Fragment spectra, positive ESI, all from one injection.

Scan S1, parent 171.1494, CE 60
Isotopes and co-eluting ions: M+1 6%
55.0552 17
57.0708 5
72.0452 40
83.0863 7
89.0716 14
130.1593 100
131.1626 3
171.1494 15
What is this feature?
Tentatively 3-Cyclohexyl-1,1-dimethylurea, CN(C)C(=O)NC1CCCCC1 (C9H18N2O, [M+H]+). Much of the strong signal is not assigned to this ion. Retention time: 711 s.

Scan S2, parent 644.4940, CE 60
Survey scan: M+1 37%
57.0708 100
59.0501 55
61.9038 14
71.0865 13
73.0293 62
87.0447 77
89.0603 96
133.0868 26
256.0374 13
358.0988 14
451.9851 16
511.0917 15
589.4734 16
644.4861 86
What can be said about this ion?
Low-mass fragments fit 133.0868 C6H13O3+, 89.0603 C4H9O2+, 87.0447 C4H7O2+, 73.0293 C3H5O2+. Often a marker: 133.0868 (polyethylene glycol unit), 89.0603 (polyethylene glycol unit); isomers are possible. Formula: undetermined. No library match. Retention time: 711 s.

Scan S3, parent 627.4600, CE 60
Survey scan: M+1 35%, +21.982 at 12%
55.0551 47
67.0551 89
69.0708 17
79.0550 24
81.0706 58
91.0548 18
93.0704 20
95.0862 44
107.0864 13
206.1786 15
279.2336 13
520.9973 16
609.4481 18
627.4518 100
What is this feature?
Low-mass fragments fit 107.0864 C8H11+, 95.0862 C7H11+, 93.0704 C7H9+, 91.0548 C7H7+, 81.0706 C6H9+, 79.0550 C6H7+. Often a marker: 91.0548 (benzyl or tropylium); isomers are possible. Formula: undetermined. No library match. Retention time: 711 s.

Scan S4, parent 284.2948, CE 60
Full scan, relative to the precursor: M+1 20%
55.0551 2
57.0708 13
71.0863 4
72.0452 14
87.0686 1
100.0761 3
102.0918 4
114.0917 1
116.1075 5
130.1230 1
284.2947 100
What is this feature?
Tentatively N,N-dimethylhexadecanamide, CCCCCCCCCCCCCCCC(=O)N(C)C or a related isomer (C18H37NO, [M+H]+). Class: Fatty Acyls. Estimated probability 0.63. Retention time: 713 s.
Assigned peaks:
55.0551: C4H7+
57.0708: C4H9+
71.0863: C5H11+
72.0452: C3H6NO+
100.0761: C5H10NO+ (C13H28 lost)
102.0918: C5H12NO+ (C13H26 lost)
116.1075: C6H14NO+ (C12H24 lost)
130.1230: C7H16NO+ (C11H22 lost)
284.2947: C18H38NO+ (precursor)
Structure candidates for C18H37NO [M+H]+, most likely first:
N,N-dimethylhexadecanamide, CCCCCCCCCCCCCCCC(=O)N(C)C (0.63)
other (0.37)

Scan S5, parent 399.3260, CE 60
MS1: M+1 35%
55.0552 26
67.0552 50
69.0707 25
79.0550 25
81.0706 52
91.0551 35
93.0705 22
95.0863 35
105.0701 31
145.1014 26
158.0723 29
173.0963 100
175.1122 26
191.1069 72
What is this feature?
Tentatively CC(C)CCCC(C)C1CCC2C3=C(CCC21C)C1(C)CCC(O)CC1=CC3=O or a related isomer (C27H42O2, [M+H]+). Class: Steroids and steroid derivatives. Estimated probability 0.51. Retention time: 713 s.
Assigned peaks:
55.0552: C4H7+
67.0552: C5H7+
69.0707: C5H9+
79.0550: C6H7+
81.0706: C6H9+
91.0551: C7H7+
93.0705: C7H9+
95.0863: C7H11+
105.0701: C8H9+
145.1014: C11H13+
173.0963: C12H13O+
175.1122: C12H15O+
191.1069: C12H15O2+
Structure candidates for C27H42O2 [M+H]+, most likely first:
CC(C)CCCC(C)C1CCC2C3=C(CCC21C)C1(C)CCC(O)CC1=CC3=O (0.18)
CC1=C(C=CC2=CCCC3(C)C2CCC3C(C)CCCC(C)C)CC(O)CC1=O (0.06)
CC(C)CCCC(C)C1CCC2C3C=CC4=CC(=O)CC(O)C4(C)C3CCC12C (0.06)
other (0.70)

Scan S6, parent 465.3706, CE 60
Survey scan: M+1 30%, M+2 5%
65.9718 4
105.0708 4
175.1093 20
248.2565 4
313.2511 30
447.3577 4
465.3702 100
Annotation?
Tentative composition C30H50NaO2+. Class: Prenol lipids. Estimated probability 0.52. Retention time: 715 s.
Assigned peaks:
105.0708: C8H9+
175.1093: C10H16NaO+
313.2511: C20H34NaO+ (C10H16O lost)
465.3702: C30H50NaO2+ (precursor)

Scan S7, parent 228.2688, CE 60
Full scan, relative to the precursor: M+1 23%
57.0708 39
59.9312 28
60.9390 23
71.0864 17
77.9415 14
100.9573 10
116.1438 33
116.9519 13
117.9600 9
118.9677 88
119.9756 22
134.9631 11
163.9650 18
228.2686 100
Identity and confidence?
Tentative composition C15H34N+. Much of the strong signal is not assigned to this ion. Retention time: 717 s.

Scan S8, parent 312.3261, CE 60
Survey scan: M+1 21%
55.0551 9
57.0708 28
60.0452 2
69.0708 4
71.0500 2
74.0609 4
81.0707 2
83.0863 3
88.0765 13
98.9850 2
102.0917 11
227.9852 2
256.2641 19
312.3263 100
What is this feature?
Tentatively N-(4-methylpentyl)tetradecanamide, CCCCCCCCCCCCCC(=O)NCCCC(C)C or a related isomer (C20H41NO, [M+H]+). Class: Fatty Acyls. Estimated probability 0.52. Retention time: 717 s.
Assigned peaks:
55.0551: C4H7+
57.0708: C4H9+
60.0452: C2H6NO+
69.0708: C5H9+
71.0500: C4H7O+
74.0609: C3H8NO+
81.0707: C6H9+
83.0863: C6H11+
88.0765: C4H10NO+
102.0917: C5H12NO+
256.2641: C16H34NO+ (C4H8 lost)
312.3263: C20H42NO+ (precursor)

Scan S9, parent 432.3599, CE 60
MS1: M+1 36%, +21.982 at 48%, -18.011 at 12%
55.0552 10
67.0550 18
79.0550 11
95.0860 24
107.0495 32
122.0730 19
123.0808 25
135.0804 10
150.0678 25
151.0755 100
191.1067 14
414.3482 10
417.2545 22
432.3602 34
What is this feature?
Low-mass fragments fit 123.0808 C8H11O+, 107.0495 C7H7O+, 95.0860 C7H11+, 79.0550 C6H7+, 67.0550 C5H7+. Formula: undetermined. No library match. Retention time: 718 s.

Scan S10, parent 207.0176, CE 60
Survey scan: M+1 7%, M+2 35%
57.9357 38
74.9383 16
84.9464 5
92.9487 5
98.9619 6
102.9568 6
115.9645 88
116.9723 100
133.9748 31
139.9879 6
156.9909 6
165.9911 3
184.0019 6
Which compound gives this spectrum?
Likely inorganic or metal-containing ion. Estimated probability 0.80. Retention time: 718 s.

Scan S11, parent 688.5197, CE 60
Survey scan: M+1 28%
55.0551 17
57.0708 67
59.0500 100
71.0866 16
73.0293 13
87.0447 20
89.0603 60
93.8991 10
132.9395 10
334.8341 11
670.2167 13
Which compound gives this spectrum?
Likely formula C34H70O12 ([M+NH4]+, ion C34H74NO12+). Class: Organooxygen compounds. Estimated probability 0.79. Retention time: 722 s.
Assigned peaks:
55.0551: C4H7+
57.0708: C4H9+
59.0500: C3H7O+
71.0866: C5H11+
73.0293: C3H5O2+
87.0447: C4H7O2+
89.0603: C4H9O2+
Structure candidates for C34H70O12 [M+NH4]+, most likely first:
CCCCCCCCCCCCOCCOCCOCCOCCOCCOCCOCCOCCOCCOCCOCCO (0.44)
other (0.56)

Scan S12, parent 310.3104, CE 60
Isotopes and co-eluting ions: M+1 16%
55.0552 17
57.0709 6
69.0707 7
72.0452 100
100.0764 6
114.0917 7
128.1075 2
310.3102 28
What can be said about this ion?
Likely the lipid FA 18:1 amide of dimethylamine (C20H39NO, [M+H]+). Estimated probability 0.71. Retention time: 724 s.
Assigned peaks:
55.0552: C4H7+
57.0709: C4H9+
69.0707: C5H9+
72.0452: C3H6NO+
100.0764: C5H10NO+
114.0917: C6H12NO+ (C14H28 lost)
310.3102: C20H40NO+ (precursor)

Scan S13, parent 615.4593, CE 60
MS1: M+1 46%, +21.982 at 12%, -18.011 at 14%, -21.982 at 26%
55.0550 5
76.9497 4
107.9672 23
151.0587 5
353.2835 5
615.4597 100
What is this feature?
Tentative composition C36H64NaO6+. This scan alone may not settle the call. Retention time: 726 s.

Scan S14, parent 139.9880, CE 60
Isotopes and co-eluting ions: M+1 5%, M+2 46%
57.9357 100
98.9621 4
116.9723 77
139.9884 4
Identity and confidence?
Likely inorganic or metal-containing ion. Estimated probability 0.80. Retention time: 728 s.

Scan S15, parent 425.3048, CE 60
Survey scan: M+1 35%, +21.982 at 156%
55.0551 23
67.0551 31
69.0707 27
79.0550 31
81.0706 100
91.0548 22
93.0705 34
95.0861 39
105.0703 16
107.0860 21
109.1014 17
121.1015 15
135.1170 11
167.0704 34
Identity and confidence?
Likely formula C28H40O3 ([M+H]+, ion C28H41O3+). Class: Prenol lipids. Estimated probability 0.90. Retention time: 728 s.
Assigned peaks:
55.0551: C4H7+
67.0551: C5H7+
69.0707: C5H9+
79.0550: C6H7+
81.0706: C6H9+
91.0548: C7H7+
93.0705: C7H9+
95.0861: C7H11+
105.0703: C8H9+
107.0860: C8H11+
109.1014: C8H13+
121.1015: C9H13+
135.1170: C10H15+
167.0704: C9H11O3+
Structure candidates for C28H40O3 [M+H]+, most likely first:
COC1=CC(=O)C(C)=C(CC=C(C)CCC=C(C)CCC=C(C)CCC=C(C)C)C1=O (0.45)
COC1=CC(=O)C(CC=C(C)CCC=C(C)CCC=C(C)CCC=C(C)C)=C(C)C1=O (in silico) (0.03)
other (0.52)

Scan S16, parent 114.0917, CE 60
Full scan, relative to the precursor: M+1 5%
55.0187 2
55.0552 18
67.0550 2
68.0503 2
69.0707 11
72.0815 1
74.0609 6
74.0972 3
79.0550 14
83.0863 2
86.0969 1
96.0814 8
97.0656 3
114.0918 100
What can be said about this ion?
[M+H]+ of C6H11NO, probably Caprolactam, OC1=NCCCCC1. Estimated probability 0.71. Retention time: 730 s.
Assigned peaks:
55.0187: C3H3O+ (C3H9N lost)
55.0552: C4H7+ (C2H5NO lost)
67.0550: C5H7+ (CH5NO lost)
68.0503: C4H6N+ (C2H6O lost)
69.0707: C5H9+ (CH3NO lost)
72.0815: C4H10N+ (C2H2O lost)
74.0609: C3H8NO+ (C3H4 lost)
79.0550: C6H7+ (H2O + NH3 lost)
86.0969: C5H12N+ (CO lost)
96.0814: C6H10N+ (H2O lost)
97.0656: C6H9O+ (NH3 lost)
114.0918: C6H12NO+ (precursor)
Structure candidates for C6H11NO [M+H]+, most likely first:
Caprolactam, OC1=NCCCCC1 (0.71)
Cyclohexanone oxime, ON=C1CCCCC1 (0.07)
other (0.22)

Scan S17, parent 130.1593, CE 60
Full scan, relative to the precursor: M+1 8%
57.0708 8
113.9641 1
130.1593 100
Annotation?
Ion formula C8H20N+; adduct and structure open. Class: Organonitrogen compounds. This scan alone may not settle the call. Estimated probability 0.98. Retention time: 732 s.
Assigned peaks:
57.0708: C4H9+ (C4H11N lost)
130.1593: C8H20N+ (precursor)

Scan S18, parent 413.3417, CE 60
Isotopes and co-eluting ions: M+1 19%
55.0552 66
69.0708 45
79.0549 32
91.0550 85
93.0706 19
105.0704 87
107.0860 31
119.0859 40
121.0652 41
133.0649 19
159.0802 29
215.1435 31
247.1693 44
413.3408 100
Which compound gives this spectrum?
Low-mass fragments fit 121.0652 C8H9O+, 119.0859 C9H11+, 107.0860 C8H11+, 105.0704 C8H9+, 93.0706 C7H9+, 91.0550 C7H7+, 79.0549 C6H7+. Often a marker: 91.0550 (benzyl or tropylium); isomers are possible. Formula: undetermined. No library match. Retention time: 735 s.

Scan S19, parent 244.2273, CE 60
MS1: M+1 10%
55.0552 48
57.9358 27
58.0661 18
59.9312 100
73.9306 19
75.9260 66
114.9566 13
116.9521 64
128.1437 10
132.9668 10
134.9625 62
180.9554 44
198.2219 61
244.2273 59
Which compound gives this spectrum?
Likely formula C14H29NO2 ([M+H]+, ion C14H30NO2+). Much of the strong signal is not assigned to this ion. Retention time: 735 s.

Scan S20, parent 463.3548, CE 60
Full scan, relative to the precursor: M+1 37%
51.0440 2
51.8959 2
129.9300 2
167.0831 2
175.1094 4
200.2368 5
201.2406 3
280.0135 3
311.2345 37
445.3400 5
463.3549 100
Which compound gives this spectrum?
Ion formula C30H48NaO2+; adduct and structure open. Another ion of the same compound would help confirm this. Retention time: 739 s.

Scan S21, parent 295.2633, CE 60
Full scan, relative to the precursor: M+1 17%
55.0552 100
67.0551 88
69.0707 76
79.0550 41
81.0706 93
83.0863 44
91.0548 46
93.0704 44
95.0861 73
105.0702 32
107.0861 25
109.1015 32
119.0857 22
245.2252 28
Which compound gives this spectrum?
Tentatively the lipid FA 18:1;O methyl ester (C19H36O3, [M+H-H2O]+). Estimated probability 0.65. Retention time: 741 s.
Assigned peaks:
55.0552: C4H7+
67.0551: C5H7+
69.0707: C5H9+
79.0550: C6H7+
81.0706: C6H9+
83.0863: C6H11+
91.0548: C7H7+
93.0704: C7H9+
95.0861: C7H11+
105.0702: C8H9+ (C11H26O2 lost)
107.0861: C8H11+ (C11H24O2 lost)
109.1015: C8H13+ (C11H22O2 lost)
119.0857: C9H11+ (C10H24O2 lost)

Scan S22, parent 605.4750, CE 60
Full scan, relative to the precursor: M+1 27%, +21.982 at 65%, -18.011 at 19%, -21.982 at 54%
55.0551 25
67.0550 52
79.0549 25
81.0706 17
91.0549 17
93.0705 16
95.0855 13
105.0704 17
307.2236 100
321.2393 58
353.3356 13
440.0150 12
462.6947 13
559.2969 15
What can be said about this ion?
Low-mass fragments fit 105.0704 C8H9+, 95.0855 C7H11+, 93.0705 C7H9+, 91.0549 C7H7+, 81.0706 C6H9+, 79.0549 C6H7+, 67.0550 C5H7+. Often a marker: 91.0549 (benzyl or tropylium); isomers are possible. Tentative formulas, best first: C32H65N2O8+ (64% of fragment height). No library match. Retention time: 741 s.

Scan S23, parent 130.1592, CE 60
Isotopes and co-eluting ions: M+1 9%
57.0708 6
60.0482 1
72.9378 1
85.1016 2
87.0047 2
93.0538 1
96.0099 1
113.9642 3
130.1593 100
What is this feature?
Tentative composition C8H20N+. Estimated probability 0.57. Retention time: 743 s.
Assigned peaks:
57.0708: C4H9+ (C4H11N lost)
85.1016: C6H13+ (C2H7N lost)
130.1593: C8H20N+ (precursor)

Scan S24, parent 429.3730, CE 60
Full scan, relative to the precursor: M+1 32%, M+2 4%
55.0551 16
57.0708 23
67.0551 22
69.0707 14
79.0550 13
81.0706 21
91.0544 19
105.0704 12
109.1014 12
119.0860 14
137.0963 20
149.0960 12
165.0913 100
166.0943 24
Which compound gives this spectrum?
Likely formula C29H48O2 ([M+H]+, ion C29H49O2+). Estimated probability 0.82. Retention time: 743 s.
Assigned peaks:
55.0551: C4H7+
57.0708: C4H9+
67.0551: C5H7+
69.0707: C5H9+
79.0550: C6H7+
81.0706: C6H9+
91.0544: C7H7+
105.0704: C8H9+
109.1014: C8H13+
119.0860: C9H11+
137.0963: C9H13O+
149.0960: C10H13O+
165.0913: C10H13O2+
Structure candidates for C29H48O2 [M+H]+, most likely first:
C=C(C)CCCC(C)CCCC(C)CCCC1(C)CCc2c(C)c(O)c(C)c(C)c2O1 (0.30)
Cc1c(C)c2c(c(C)c1O)CCC(C)(CCCC(C)CCCC(C)CCC1CC1C)O2 (0.05)
C=C(C)C(CCC(C)CCCC(C)C)CCC1(C)CCc2c(C)c(O)c(C)c(C)c2O1 (0.04)
other (0.61)

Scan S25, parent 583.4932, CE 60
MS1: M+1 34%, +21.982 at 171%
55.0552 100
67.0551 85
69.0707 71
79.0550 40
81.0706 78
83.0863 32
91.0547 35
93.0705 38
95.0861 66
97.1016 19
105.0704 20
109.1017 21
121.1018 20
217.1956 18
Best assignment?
Low-mass fragments fit 121.1018 C9H13+, 109.1017 C8H13+, 105.0704 C8H9+, 97.1016 C7H13+, 95.0861 C7H11+, 93.0705 C7H9+, 91.0547 C7H7+, 83.0863 C6H11+, 81.0706 C6H9+, 79.0550 C6H7+, 69.0707 C5H9+, 67.0551 C5H7+. Often a marker: 91.0547 (benzyl or tropylium); isomers are possible. Formula: undetermined. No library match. Retention time: 743 s.

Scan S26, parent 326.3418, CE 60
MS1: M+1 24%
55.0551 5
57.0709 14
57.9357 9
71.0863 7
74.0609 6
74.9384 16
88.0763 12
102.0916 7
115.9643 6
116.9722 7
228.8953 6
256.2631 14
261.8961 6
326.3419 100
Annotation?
Ion formula C21H44NO+; adduct and structure open. Retention time: 743 s.

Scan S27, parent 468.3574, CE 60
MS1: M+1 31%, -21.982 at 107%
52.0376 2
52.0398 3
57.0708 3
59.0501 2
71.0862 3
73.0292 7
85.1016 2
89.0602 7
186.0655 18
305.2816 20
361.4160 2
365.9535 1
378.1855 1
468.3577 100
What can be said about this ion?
Low-mass fragments fit 89.0602 C4H9O2+, 85.1016 C6H13+, 73.0292 C3H5O2+, 71.0862 C5H11+. Often a marker: 89.0602 (polyethylene glycol unit); isomers are possible. Formula: undetermined. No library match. Retention time: 745 s.

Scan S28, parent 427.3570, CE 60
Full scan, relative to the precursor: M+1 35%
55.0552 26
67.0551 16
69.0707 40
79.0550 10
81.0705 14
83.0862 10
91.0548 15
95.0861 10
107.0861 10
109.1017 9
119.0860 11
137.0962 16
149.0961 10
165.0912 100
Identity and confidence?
Tentatively CC(C)=CCCC(C)=CCCC(C)CCCC1(C)CCc2c(C)c(O)c(C)c(C)c2O1 or a related isomer (C29H46O2, [M+H]+). Class: Prenol lipids. Estimated probability 0.51. Retention time: 747 s.
Assigned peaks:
55.0552: C4H7+
67.0551: C5H7+
69.0707: C5H9+
79.0550: C6H7+
81.0705: C6H9+
83.0862: C6H11+
91.0548: C7H7+
95.0861: C7H11+
107.0861: C8H11+
109.1017: C8H13+
119.0860: C9H11+
137.0962: C9H13O+
149.0961: C10H13O+
165.0912: C10H13O2+
Structure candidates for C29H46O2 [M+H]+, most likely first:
CC(C)=CCCC(C)=CCCC(C)CCCC1(C)CCc2c(C)c(O)c(C)c(C)c2O1 (0.32)
other (0.68)

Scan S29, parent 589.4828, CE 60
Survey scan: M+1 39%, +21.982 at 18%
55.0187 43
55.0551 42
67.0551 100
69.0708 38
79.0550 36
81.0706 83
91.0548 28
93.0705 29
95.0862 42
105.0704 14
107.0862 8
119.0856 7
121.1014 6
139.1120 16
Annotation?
Tentative composition C37H65O5+. Estimated probability 0.62. Retention time: 748 s.
Assigned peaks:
55.0187: C3H3O+
55.0551: C4H7+
67.0551: C5H7+
69.0708: C5H9+
79.0550: C6H7+
81.0706: C6H9+
91.0548: C7H7+
93.0705: C7H9+
95.0862: C7H11+
105.0704: C8H9+
107.0862: C8H11+
119.0856: C9H11+
121.1014: C9H13+
139.1120: C9H15O+
Structure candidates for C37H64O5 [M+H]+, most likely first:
CCCCCCCCCCC1OC1CCC1OC1CCC1OC1CCCCCCCCCCCCC1=CC(C)OC1=O (0.11)
other (0.89)

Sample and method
Instrument: Thermo Q Exactive Orbitrap
Run type: pooled QC
Sample: chromatography: Reversed phase; ACQUITY UPLC HSS T3 (100 x 2.1mm, 1.8um); material: Feces; duration: 2 weeks
Data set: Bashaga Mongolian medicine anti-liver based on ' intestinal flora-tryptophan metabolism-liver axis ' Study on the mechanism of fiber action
